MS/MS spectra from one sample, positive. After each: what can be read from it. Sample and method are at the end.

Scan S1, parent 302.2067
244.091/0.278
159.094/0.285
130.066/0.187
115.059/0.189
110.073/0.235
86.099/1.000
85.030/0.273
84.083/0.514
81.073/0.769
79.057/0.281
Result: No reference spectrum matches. No formula scored well. tR 2.5 min.

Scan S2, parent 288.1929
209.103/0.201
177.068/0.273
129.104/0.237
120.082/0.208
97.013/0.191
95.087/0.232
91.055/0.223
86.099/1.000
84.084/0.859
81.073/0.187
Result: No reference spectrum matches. No formula scored well. tR 2.4 min.

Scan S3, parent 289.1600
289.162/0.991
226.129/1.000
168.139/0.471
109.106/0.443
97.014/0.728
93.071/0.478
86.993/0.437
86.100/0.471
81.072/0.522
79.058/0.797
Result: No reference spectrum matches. No formula scored well. tR 2.5 min.

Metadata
Acquired on: maXis
Preparation in this study: Tissue homogenized with a bead in 50% methanol (aqueous), then 3:1 dichloromethane:methanol (organic). Kinetex C8 column, water/acetonitrile with 0.1% formic acid, maXis Impact HD QTOF, positive mode, data-dependent MS/MS.
This injection: method: aqueous extract; run type: pooled QC
Title: Molecular changes associated with cutaneous leishmaniasis
